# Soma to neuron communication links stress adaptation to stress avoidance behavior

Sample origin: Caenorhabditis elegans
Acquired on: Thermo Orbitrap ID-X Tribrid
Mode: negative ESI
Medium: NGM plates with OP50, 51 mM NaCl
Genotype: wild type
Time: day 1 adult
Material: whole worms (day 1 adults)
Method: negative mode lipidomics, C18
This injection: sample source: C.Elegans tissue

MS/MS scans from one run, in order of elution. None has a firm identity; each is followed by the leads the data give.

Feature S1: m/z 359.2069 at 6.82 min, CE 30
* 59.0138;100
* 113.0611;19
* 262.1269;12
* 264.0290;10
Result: Ion formula probably C18H31O7-. The spectrum may be mixed.

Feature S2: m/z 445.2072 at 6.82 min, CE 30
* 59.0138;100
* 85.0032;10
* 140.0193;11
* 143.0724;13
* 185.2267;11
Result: Ion formula probably C21H33O10-. The spectrum may be mixed.

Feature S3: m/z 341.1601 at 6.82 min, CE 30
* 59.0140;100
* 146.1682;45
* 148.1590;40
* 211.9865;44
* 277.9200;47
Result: The ion is C17H25O7-. This scan alone may not settle the call. The spectrum may be mixed.

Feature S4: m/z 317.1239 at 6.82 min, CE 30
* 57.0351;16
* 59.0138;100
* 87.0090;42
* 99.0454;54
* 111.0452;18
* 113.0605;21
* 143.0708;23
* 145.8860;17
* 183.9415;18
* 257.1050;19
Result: Ion formula probably C14H21O8-. The spectrum may be mixed.

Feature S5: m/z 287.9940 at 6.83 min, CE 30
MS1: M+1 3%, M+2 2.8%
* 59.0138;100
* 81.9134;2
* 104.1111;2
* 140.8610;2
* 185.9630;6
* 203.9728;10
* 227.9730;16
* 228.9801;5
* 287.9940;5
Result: Mass differences fit C2H4O2 to 227.9730. Formula candidates: C8H8N3O5P2- 0.67; C6H11NO8PS- 0.12. The first would be C8H9N3O5P2 as [M-H]-. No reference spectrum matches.

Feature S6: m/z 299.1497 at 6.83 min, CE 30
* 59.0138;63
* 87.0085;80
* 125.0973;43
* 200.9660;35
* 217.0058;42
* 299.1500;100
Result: Ion formula probably C15H23O6-. This scan alone may not settle the call. The spectrum may be mixed.

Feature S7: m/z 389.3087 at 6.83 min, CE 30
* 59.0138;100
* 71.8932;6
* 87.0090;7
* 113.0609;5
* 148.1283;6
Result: Formula candidates: C22H45O3S- 0.52. The first would be C22H46O3S as [M-H]-. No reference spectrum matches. The spectrum may be mixed.

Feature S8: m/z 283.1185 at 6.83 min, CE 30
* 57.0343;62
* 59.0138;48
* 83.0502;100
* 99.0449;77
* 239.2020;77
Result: Ion formula probably C14H19O6-. This scan alone may not settle the call. The spectrum may be mixed.

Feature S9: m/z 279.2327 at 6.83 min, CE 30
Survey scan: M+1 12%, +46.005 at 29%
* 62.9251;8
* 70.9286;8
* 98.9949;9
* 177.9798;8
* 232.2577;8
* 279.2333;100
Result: Ion formula probably C18H31O2-. This ion alone may not settle the call.

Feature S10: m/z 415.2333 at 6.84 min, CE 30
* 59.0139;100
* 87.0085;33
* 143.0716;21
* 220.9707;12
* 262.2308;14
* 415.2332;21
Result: Ion formula probably C21H35O8-. The spectrum may be mixed.

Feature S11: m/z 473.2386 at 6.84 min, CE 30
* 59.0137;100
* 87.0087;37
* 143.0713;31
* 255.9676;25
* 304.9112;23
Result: Ion formula probably C23H37O10-. This ion alone may not settle the call. The spectrum may be mixed.

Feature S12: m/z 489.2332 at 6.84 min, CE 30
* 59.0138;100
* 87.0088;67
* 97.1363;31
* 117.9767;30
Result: Ion formula probably C23H37O11-. This ion alone may not settle the call. The spectrum may be mixed.

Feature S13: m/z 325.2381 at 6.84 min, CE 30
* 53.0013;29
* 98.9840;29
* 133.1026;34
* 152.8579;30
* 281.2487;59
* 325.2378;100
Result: Mass differences fit CO2 to 281.2487. Ion formula probably C19H33O4-. The spectrum may be mixed.

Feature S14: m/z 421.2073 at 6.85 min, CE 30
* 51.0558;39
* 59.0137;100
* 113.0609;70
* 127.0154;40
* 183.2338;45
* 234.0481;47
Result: Ion formula probably C19H33O10-. This scan alone may not settle the call. Much of the strong signal is not assigned to this ion. The spectrum may be mixed.

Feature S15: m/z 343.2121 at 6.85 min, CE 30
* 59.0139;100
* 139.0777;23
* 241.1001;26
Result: Ion formula probably C18H31O6-. The spectrum may be mixed.
